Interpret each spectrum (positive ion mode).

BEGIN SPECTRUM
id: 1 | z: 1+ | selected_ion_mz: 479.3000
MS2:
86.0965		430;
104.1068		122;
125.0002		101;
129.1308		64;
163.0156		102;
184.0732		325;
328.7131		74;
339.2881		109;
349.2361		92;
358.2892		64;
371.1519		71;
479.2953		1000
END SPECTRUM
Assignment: Fragments with one fitting formula: 104.1068 C5H14NO+, 86.0965 C5H12N+. Formula: undetermined. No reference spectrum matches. It comes off at 6.5 min.

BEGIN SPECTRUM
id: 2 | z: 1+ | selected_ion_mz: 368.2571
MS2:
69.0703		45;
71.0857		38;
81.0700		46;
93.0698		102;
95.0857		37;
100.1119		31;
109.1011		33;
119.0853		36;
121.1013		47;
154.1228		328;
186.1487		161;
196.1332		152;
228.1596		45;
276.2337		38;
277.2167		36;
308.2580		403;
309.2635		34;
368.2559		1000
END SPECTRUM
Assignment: Fragments with one fitting formula: 154.1228 C9H16NO+, 121.1013 C9H13+, 119.0853 C9H11+, 109.1011 C8H13+, 100.1119 C6H14N+, 95.0857 C7H11+, 93.0698 C7H9+, 81.0700 C6H9+, 71.0857 C5H11+, 69.0703 C5H9+. Candidate ion formulas, none certain: C24H34NO2+ (score 0.35, explains 82%). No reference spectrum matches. It comes off at 6.6 min.

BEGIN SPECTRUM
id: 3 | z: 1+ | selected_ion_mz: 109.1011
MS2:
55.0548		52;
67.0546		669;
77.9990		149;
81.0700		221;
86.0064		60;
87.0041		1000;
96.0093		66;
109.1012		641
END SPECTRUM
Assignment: Ion formula C8H13+; adduct and structure open. It comes off at 6.6 min.

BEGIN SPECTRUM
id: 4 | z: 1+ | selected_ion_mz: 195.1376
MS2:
67.0545		319 [C5H7+];
71.9521		191;
72.9373		155;
79.0542		149 [C6H7+];
81.0335		149 [C5H5O+];
81.0699		621 [C6H9+];
93.0698		415 [C7H9+];
95.0855		243 [C7H11+];
107.0852		190 [C8H11+ (C4H8O2 lost)];
113.9635		1000;
131.9740		423;
133.1010		190 [C10H13+ (C2H6O2 lost)];
135.0438		457;
135.1165		340 [C10H15+ (C2H4O2 lost)];
149.1322		232 [C11H17+ (CH2O2 lost)];
159.1167		201 [C12H15+ (2 H2O lost)];
177.1266		170 [C12H17O+ (H2O lost)];
195.1378		308 [C12H19O2+ (precursor)]
END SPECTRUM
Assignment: Ion formula C12H19O2+; adduct and structure open. (p = 1.00). It comes off at 6.6 min.

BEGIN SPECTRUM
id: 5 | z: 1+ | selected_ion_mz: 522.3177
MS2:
57.0339		86 [C3H5O+];
85.0284		811 [C4H5O2+];
104.1066		170 [C5H14NO+];
159.0651		1000 [C7H11O4+];
184.0730		229 [C5H15NO4P+];
266.2830		223;
364.2612		413 [C18H39NO4P+]
END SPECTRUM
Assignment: Tentatively the lipid PE O-20:2;O (C25H48NO8P, [M+H]+). (p = 0.91). It comes off at 6.6 min.

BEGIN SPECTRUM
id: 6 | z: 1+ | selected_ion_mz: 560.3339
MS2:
81.0335		765 [C5H5O+];
141.0547		43 [C7H9O3+];
197.0807		1000 [C10H13O4+];
266.2844		113 [C18H36N+];
364.2609		242 [C18H39NO4P+]
END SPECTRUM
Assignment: Ion formula probably C28H51NO8P+. This ion alone may not settle the call. (p = 0.57). It comes off at 6.6 min.

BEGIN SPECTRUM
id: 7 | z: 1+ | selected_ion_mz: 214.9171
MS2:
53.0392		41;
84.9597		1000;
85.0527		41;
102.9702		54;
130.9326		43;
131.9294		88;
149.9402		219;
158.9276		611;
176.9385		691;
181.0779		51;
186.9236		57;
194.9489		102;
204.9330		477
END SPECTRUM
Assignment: Reads as inorganic or metal-containing ion. (p = 0.80). It comes off at 6.6 min.

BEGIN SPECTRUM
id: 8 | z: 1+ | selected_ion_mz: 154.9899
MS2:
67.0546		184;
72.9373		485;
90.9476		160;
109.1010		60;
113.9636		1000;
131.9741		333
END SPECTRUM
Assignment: Reads as inorganic or metal-containing ion. (p = 0.80). It comes off at 6.7 min.

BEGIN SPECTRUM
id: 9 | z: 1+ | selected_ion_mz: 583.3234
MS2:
57.0703		186 [C4H9+];
71.0858		169 [C5H11+];
81.0699		80 [C6H9+];
83.0857		41 [C6H11+];
85.1012		123 [C6H13+];
95.0856		165 [C7H11+];
97.1010		95 [C7H13+];
98.9841		239 [H4O4P+];
109.1009		99 [C8H13+];
155.0102		1000 [C3H8O5P+];
341.3045		590 [C21H41O3+];
342.3091		72
END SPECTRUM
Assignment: Probably LPI 18:0, C27H53O12P, as [M+H-H2O]+. (p = 0.82). It comes off at 6.7 min.

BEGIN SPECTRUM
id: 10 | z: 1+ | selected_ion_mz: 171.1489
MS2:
55.0547		44 [C4H7+];
72.0446		550 [C3H6NO+ (C6H13N lost)];
72.9373		54;
83.0856		256 [C6H11+ (C3H8N2O lost)];
88.9525		135;
89.0709		829 [C3H9N2O+ (C6H10 lost)];
89.9399		58;
93.0699		152 [C7H9+ (C2H10N2O lost)];
97.0647		50 [C6H9O+ (C3H10N2 lost)];
111.0801		43 [C7H11O+ (C2H8N2 lost)];
116.9719		112;
125.9602		41;
130.9663		122;
139.0753		34;
148.9769		417;
171.1490		1000 [C9H19N2O+ (precursor)]
END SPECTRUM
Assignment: Tentatively 3-Cyclohexyl-1,1-dimethylurea, CN(C)C(=O)NC1CCCCC1 (C9H18N2O, [M+H]+). (p = 0.57). It comes off at 6.7 min.
Chance of each structure for C9H18N2O [M+H]+: 57% 3-Cyclohexyl-1,1-dimethylurea, CN(C)C(=O)NC1CCCCC1; 43% not listed

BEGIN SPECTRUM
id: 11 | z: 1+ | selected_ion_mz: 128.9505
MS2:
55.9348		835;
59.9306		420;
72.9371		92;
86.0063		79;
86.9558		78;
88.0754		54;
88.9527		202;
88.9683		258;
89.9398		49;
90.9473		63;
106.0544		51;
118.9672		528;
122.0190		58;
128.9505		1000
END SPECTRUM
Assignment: Reads as inorganic or metal-containing ion. (p = 0.80). It comes off at 6.7 min.

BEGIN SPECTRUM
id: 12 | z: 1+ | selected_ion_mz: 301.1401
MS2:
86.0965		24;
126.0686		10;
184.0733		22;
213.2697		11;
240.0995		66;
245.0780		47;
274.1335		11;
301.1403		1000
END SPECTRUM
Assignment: Precursor loses C4H8 to 245.0780. Fragments with one fitting formula: 86.0965 C5H12N+. Formula: undetermined. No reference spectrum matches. It comes off at 6.7 min.

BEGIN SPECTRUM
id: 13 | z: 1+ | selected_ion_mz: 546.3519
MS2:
57.0703		100 [C4H9+];
71.0858		90 [C5H11+];
81.0698		47 [C6H9+];
85.1011		69 [C6H13+];
86.0964		352 [C5H12N+];
95.0853		59 [C7H11+];
97.1013		41 [C7H13+];
104.1068		107 [C5H14NO+];
146.9816		1000 [C2H5NaO4P+];
341.3045		354 [C21H41O3+];
487.2787		426 [C23H45NaO7P+ (C3H9N lost)];
546.3519		155 [C26H54NNaO7P+ (precursor)]
END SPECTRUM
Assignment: C26H54NNaO7P+; most likely C26H54NO7P as [M+Na]+. No structure assigned. Class: Glycerophospholipids. (p = 1.00). It comes off at 6.7 min.

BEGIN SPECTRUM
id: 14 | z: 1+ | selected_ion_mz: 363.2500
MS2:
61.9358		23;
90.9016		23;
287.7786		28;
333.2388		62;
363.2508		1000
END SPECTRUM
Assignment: C20H36NaO4+; most likely C20H36O4 as [M+Na]+. No structure assigned. It comes off at 6.8 min.

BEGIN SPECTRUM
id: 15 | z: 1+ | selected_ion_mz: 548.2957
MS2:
57.0704		193 [C4H9+];
71.0857		97 [C5H11+];
85.0285		579 [C4H5O2+];
85.1012		72 [C6H13+];
95.0852		132 [C7H11+];
104.1066		129 [C5H14NO+];
120.9657		469;
146.9814		351 [C2H5NaO4P+];
159.0651		565 [C7H11O4+];
176.9914		75 [C3H7NaO5P+];
207.9978		692 [C3H8NNaO6P+];
341.3052		725 [C21H41O3+];
342.3074		229;
390.2766		258 [C20H41NO4P+];
443.2523		345 [C21H41NaO6P+];
461.2630		1000 [C21H43NaO7P+ (C3H5NO2 lost)];
488.2849		108;
548.3004		262 [C24H48NNaO9P+ (precursor)]
END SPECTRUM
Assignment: Probably LPS 18:0, C24H48NO9P, as [M+Na]+. (p = 0.86). It comes off at 6.8 min.

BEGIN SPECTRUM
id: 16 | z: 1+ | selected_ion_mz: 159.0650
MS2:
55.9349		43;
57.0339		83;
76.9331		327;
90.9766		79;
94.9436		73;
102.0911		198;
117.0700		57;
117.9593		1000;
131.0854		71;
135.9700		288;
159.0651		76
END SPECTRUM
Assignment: Ion formula probably C7H11O4+. This scan alone may not settle the call. Much of the strong signal is not assigned to this ion. It comes off at 6.8 min.

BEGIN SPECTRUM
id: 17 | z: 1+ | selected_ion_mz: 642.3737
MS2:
81.0337		117 [C5H5O+];
86.0965		829 [C5H12N+];
95.0854		72 [C7H11+];
109.1001		66 [C8H13+];
135.0452		69;
146.9817		875 [C2H5NaO4P+];
163.0754		91 [C10H11O2+];
184.0737		118;
445.9705		70;
450.6591		68;
459.3080		1000;
460.3098		96;
501.3566		265;
583.2974		281
END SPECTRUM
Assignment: Ion formula probably C31H58NNaO9P+. Class: Glycerophospholipids. (p = 0.77). It comes off at 6.8 min.

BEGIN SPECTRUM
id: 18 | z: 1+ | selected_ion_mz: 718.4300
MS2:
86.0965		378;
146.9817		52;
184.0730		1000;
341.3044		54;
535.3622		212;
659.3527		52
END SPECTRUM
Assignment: Fragments with one fitting formula: 86.0965 C5H12N+. Candidate ion formulas, none certain: C43H60NO8+ (score 0.30, explains 60%). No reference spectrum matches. It comes off at 6.8 min.

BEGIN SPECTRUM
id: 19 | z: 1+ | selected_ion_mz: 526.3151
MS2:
57.0703		165 [C4H9+];
60.0448		98 [C2H6NO+];
71.0858		112 [C5H11+];
85.1011		79 [C6H13+];
88.0393		618 [C3H6NO2+];
95.0855		99 [C7H11+];
98.9839		103 [H4O4P+];
104.1070		73 [C5H14NO+];
106.0498		349 [C3H8NO3+];
155.0104		341 [C3H8O5P+];
167.9794		107;
173.0207		72 [C3H10O6P+];
184.0732		255 [C5H15NO4P+];
341.3048		1000 [C21H41O3+];
342.3084		113;
354.2989		78 [C21H40NO3+];
421.2707		113 [C21H42O6P+];
465.2348		165
END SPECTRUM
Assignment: Tentatively the lipid LPS 18:0 (C24H48NO9P, [M+H]+). (p = 0.92). It comes off at 6.8 min.

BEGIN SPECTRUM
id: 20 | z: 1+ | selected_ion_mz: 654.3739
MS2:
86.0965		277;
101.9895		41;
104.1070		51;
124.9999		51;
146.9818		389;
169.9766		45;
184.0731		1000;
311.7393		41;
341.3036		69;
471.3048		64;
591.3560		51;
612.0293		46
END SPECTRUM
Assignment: Fragments with one fitting formula: 104.1070 C5H14NO+, 86.0965 C5H12N+. Formula: undetermined. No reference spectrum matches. It comes off at 6.8 min.

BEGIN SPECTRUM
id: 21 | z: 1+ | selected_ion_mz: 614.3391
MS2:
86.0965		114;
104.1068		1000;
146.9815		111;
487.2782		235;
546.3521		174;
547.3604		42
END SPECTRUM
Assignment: Fragments with one fitting formula: 104.1068 C5H14NO+, 86.0965 C5H12N+. Formula: undetermined. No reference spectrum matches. It comes off at 6.9 min.

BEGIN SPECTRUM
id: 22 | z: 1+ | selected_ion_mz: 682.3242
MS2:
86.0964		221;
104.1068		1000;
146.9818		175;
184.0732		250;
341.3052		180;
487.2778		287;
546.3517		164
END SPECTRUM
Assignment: Fragments with one fitting formula: 104.1068 C5H14NO+, 86.0964 C5H12N+. Formula: undetermined. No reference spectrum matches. It comes off at 6.9 min.

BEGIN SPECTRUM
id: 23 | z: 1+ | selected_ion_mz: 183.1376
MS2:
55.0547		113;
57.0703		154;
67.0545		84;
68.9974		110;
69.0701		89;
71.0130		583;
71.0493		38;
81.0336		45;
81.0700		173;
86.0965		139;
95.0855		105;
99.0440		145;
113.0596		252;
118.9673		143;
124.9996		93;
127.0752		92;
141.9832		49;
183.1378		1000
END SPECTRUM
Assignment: Precursor loses C4H8 to 127.0752. Fragments with one fitting formula: 127.0752 C7H11O2+, 113.0596 C6H9O2+, 99.0440 C5H7O2+, 95.0855 C7H11+, 81.0700 C6H9+, 81.0336 C5H5O+, 71.0493 C4H7O+, 71.0130 C3H3O2+, 69.0701 C5H9+, 67.0545 C5H7+, 57.0703 C4H9+, 55.0547 C4H7+. Formula: undetermined. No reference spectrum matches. It comes off at 6.9 min.

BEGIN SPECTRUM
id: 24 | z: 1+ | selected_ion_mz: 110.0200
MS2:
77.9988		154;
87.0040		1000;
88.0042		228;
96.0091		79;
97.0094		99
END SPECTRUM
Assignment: Likely magnesium adduct ion: MgC2H4N3O+. This scan alone may not settle the call. (p = 0.89). It comes off at 6.9 min.

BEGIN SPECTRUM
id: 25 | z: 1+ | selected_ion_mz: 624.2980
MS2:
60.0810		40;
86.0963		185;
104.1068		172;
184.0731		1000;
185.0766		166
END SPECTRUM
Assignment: Fragments with one fitting formula: 104.1068 C5H14NO+, 86.0963 C5H12N+. Formula: undetermined. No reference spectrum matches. It comes off at 6.9 min.

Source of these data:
Organism: Mus musculus
Instrument: Q Exactive
Preparation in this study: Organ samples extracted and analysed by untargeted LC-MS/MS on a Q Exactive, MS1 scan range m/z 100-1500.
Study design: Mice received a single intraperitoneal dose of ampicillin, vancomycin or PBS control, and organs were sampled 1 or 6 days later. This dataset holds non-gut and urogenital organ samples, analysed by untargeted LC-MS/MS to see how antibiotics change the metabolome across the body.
Material: heart
Sex: female
Project: ABX 3D Mouse Plates 22-28
Tags: 3DMouse
